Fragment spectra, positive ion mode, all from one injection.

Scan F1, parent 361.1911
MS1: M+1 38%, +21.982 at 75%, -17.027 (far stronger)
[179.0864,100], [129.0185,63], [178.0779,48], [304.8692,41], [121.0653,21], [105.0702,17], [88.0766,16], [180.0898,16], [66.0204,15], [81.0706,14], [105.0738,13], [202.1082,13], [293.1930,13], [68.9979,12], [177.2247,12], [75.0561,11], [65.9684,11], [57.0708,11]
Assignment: Tentative composition C23H25N2O2+. This ion alone may not settle the call. Estimated probability 0.72. Retention time: 11.1 min. Energy setting: 55.
Fragment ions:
  179.0864: C14H11+ (C9H14N2O2 lost)
  178.0779: C14H10+•
  121.0653: C8H9O+
  105.0702: C8H9+
  88.0766: C4H10NO+
  81.0706: C6H9+
  75.0561: C2H7N2O+
  68.9979: C3HO2+
  57.0708: C4H9+

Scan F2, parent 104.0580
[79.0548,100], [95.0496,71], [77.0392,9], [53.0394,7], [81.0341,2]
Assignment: Formula: undetermined. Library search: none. The spectrum may be mixed. Retention time: 11.1 min. Energy setting: 55.

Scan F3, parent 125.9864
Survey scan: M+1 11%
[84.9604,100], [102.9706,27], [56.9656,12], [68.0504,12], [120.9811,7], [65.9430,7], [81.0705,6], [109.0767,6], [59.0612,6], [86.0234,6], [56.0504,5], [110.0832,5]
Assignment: Reads as calcium adduct ion (CaC3H4NO2+). Estimated probability 0.65. Retention time: 11.3 min. Energy setting: 55.

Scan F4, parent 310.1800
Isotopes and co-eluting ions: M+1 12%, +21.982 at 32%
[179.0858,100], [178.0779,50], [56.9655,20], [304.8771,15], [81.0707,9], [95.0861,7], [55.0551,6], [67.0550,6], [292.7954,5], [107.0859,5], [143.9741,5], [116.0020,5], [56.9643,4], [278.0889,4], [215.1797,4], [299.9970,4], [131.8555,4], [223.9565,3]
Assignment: Tentative composition C20H24NO2+. Estimated probability 0.78. Retention time: 11.3 min. Energy setting: 55.
Fragment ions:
  179.0858: C14H11+ (C6H13NO2 lost)
  178.0779: C14H10+•
  107.0859: C8H11+
  95.0861: C7H11+
  81.0707: C6H9+
  67.0550: C5H7+
  55.0551: C4H7+

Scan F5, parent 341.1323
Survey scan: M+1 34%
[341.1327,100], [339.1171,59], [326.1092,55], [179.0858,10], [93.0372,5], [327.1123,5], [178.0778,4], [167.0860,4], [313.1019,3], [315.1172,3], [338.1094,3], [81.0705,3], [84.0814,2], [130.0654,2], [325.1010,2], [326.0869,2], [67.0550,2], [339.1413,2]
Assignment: Ranked ion formulas (unconfirmed): C19H21N2O2S+ 0.60. The first would be C19H20N2O2S as [M+H]+. Under C19H21N2O2S+: fragment formulas: 315.1172 C17H19N2O2S+, 313.1019 C17H17N2O2S+, 93.0372 C3H9OS+, 81.0705 C6H9+. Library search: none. Retention time: 11.3 min. Energy setting: 55.

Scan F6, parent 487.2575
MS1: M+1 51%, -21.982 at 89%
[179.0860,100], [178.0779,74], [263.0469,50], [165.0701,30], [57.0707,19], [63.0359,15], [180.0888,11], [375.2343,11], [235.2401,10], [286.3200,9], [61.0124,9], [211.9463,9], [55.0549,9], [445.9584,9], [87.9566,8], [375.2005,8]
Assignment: Tentative composition C28H36N2NaO4+. Class: Fluorenes. This ion alone may not settle the call. Estimated probability 0.73. Retention time: 11.4 min. Energy setting: 55.
Fragment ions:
  375.2343: C26H31O2+ (C2H5N2NaO2 lost)
  179.0860: C14H11+
  178.0779: C14H10+•
  165.0701: C13H9+
  57.0707: C4H9+
  55.0549: C4H7+

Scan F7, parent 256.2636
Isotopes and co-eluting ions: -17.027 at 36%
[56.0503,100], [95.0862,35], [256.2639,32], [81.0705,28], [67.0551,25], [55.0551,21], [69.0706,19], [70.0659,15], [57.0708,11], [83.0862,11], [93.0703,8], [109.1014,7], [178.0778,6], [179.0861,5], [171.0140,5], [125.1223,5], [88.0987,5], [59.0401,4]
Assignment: C16H34NO+; most likely C16H33NO as [M+H]+. No structure assigned. Estimated probability 0.83. Retention time: 11.4 min. Energy setting: 55.
Fragment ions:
  256.2639: C16H34NO+ precursor
  109.1014: C8H13+ (C8H21NO lost)
  95.0862: C7H11+ (C9H23NO lost)
  93.0703: C7H9+ (C9H25NO lost)
  83.0862: C6H11+ (C10H23NO lost)
  81.0705: C6H9+ (C10H25NO lost)
  70.0659: C4H8N+ (C12H26O lost)
  69.0706: C5H9+ (C11H25NO lost)
  67.0551: C5H7+ (C11H27NO lost)
  57.0708: C4H9+ (C12H25NO lost)
  56.0503: C3H6N+
  55.0551: C4H7+

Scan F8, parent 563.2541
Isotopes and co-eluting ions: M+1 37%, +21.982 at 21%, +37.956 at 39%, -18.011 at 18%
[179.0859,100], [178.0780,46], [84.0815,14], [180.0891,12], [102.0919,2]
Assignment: Tentative composition C35H35N2O5+. Class: Fluorenes. Estimated probability 0.77. Retention time: 11.5 min. Energy setting: 55.
Fragment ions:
  179.0859: C14H11+
  178.0780: C14H10+•
  84.0815: C5H10N+

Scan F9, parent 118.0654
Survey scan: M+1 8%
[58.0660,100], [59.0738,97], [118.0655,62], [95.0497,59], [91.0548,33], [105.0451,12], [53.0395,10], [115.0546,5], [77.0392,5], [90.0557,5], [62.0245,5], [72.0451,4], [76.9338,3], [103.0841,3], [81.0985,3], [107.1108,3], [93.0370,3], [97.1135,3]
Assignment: The ion is C8H8N+. Retention time: 11.5 min. Energy setting: 55.

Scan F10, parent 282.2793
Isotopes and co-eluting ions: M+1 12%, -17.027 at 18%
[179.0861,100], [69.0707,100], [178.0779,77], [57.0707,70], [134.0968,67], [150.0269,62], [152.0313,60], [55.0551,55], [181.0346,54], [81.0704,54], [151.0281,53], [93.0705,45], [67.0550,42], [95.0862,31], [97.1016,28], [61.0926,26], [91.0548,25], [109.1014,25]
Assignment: Tentative composition C18H36NO+. Retention time: 11.5 min. Energy setting: 55.

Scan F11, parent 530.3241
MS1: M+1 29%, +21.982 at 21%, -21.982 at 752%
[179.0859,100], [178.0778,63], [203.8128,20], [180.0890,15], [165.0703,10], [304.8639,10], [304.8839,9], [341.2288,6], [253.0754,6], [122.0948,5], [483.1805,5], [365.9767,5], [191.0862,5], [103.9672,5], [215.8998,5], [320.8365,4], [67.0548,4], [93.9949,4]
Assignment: Tentative composition C32H45NNaO4+. This ion alone may not settle the call. Estimated probability 0.72. Retention time: 11.5 min. Energy setting: 55.
Fragment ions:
  191.0862: C15H11+
  179.0859: C14H11+
  178.0778: C14H10+•
  165.0703: C13H9+
  122.0948: C6H13NNa+
  67.0548: C5H7+

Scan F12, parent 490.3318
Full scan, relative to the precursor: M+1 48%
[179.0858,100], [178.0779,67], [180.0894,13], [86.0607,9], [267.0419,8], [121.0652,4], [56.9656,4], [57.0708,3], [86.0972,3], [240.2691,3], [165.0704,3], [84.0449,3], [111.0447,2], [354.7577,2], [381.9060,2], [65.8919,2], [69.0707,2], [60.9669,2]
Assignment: Tentative composition C32H44NO3+. This ion alone may not settle the call. Estimated probability 0.72. Retention time: 11.6 min. Energy setting: 55.
Fragment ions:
  179.0858: C14H11+
  178.0779: C14H10+•
  86.0607: C4H8NO+

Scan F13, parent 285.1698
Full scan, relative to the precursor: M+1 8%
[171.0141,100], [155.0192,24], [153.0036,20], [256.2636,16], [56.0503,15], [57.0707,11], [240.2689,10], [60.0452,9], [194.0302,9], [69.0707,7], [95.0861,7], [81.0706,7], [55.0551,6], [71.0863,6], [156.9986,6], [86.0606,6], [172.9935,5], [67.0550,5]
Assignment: Low-mass fragments fit 95.0861 C7H11+, 86.0606 C4H8NO+, 81.0706 C6H9+, 71.0863 C5H11+. Formula: undetermined. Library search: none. Retention time: 11.6 min. Energy setting: 55.

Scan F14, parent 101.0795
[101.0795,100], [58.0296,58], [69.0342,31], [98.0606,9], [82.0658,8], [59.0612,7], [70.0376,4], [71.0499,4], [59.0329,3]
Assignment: Formula: undetermined. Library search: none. Retention time: 11.7 min. Energy setting: 55.

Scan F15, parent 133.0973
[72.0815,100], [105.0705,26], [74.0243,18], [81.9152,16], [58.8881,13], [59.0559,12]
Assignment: C5H13N2O2+; most likely C5H12N2O2 as [M+H]+. No structure assigned. Estimated probability 0.86. The spectrum may be mixed. Retention time: 11.7 min. Energy setting: 55.
Fragment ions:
  74.0243: C2H4NO2+ (C3H9N lost)
  72.0815: C4H10N+ (CH3NO2 lost)

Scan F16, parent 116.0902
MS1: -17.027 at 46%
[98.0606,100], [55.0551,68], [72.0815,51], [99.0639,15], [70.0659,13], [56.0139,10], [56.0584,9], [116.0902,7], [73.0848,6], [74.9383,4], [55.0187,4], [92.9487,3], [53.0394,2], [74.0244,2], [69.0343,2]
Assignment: C5H11N2O+; most likely C5H10N2O as [M+H]+. No structure assigned. What was isolated is the M+1 isotope of that ion. Estimated probability 0.82. Retention time: 11.7 min. Energy setting: 55.

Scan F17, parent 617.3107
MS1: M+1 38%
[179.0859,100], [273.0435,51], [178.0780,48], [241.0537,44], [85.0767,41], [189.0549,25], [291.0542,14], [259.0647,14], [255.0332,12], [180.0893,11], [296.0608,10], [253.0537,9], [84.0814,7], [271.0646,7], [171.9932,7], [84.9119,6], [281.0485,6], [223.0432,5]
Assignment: Low-mass fragments fit 85.0767 C4H9N2+, 84.0814 C5H10N+. Ranked ion formulas (unconfirmed): C29H49N2O10S+ 0.15. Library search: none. Retention time: 11.8 min. Energy setting: 55.

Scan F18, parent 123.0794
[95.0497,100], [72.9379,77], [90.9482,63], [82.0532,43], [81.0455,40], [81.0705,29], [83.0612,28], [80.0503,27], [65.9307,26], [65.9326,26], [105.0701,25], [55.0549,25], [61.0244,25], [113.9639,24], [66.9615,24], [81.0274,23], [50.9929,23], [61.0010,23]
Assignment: Neutral losses: H2O to 105.0701. Low-mass fragments fit 105.0701 C8H9+, 95.0497 C6H7O+, 81.0705 C6H9+, 81.0455 C4H5N2+, 55.0549 C4H7+. Formula: undetermined. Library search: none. Retention time: 12.0 min. Energy setting: 55.

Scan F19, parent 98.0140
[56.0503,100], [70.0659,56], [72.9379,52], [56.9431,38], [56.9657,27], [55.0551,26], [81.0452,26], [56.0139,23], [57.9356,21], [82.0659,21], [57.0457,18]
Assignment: Formula: undetermined. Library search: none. The spectrum may be mixed. Retention time: 12.1 min. Energy setting: 55.

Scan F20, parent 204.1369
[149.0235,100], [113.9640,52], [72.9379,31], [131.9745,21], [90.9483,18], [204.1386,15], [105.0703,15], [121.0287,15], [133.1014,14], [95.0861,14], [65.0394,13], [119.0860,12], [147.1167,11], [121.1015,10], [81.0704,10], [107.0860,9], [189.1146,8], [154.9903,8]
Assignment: Low-mass fragments fit 133.1014 C10H13+, 121.1015 C9H13+, 119.0860 C9H11+, 107.0860 C8H11+, 105.0703 C8H9+, 95.0861 C7H11+, 81.0704 C6H9+. Formula: undetermined. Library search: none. Retention time: 12.1 min. Energy setting: 55.

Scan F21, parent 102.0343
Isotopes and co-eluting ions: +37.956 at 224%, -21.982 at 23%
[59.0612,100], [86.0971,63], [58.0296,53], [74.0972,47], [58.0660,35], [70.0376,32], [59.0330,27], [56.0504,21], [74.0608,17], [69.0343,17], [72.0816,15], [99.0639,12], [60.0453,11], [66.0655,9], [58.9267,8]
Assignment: Formula: undetermined. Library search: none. Retention time: 12.1 min. Energy setting: 55.

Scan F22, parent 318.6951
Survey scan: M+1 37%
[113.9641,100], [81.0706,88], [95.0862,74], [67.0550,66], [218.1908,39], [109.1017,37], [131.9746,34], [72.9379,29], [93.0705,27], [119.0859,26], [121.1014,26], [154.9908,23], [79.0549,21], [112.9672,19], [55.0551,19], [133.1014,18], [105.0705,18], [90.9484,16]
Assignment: Low-mass fragments fit 109.1017 C8H13+, 105.0705 C8H9+, 95.0862 C7H11+, 93.0705 C7H9+, 81.0706 C6H9+, 79.0549 C6H7+. Formula: undetermined. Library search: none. Retention time: 12.2 min. Energy setting: 55.

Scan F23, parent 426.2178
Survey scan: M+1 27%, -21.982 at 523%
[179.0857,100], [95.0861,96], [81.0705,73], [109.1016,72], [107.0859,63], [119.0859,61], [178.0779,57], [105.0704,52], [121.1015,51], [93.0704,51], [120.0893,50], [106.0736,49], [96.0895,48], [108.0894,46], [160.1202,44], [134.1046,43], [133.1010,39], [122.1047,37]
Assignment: Low-mass fragments fit 121.1015 C9H13+, 119.0859 C9H11+, 109.1016 C8H13+, 107.0859 C8H11+, 105.0704 C8H9+, 95.0861 C7H11+, 93.0704 C7H9+, 81.0705 C6H9+. Formula: undetermined. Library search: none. Retention time: 12.2 min. Energy setting: 55.

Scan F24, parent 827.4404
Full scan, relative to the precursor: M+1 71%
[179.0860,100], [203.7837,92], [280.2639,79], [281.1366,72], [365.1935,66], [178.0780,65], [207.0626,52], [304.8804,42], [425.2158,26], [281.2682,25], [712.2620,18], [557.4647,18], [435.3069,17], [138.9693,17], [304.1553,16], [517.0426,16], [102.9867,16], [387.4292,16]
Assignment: Tentative composition C40H68NaO16+. Retention time: 12.3 min. Energy setting: 55.

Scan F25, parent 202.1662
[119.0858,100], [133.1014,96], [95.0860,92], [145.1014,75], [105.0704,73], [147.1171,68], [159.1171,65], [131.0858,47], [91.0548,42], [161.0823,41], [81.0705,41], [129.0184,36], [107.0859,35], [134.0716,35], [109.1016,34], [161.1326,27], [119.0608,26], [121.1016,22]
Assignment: Formula: undetermined. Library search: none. The spectrum may be mixed. Retention time: 12.3 min. Energy setting: 55.

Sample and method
Source: Bacteroides thetaiotaomicron
Mass spectrometer: Thermo Q-Exactive HF
Strain: ATCC 29148
Treatment: 13C-labelled inulin tracer
Time: 24 h
Method: Fmoc-derivatization-LC-HRMS
Material: microbial cells
This injection: sample source: Bacteroides thetaiotaomicron cells
Dataset: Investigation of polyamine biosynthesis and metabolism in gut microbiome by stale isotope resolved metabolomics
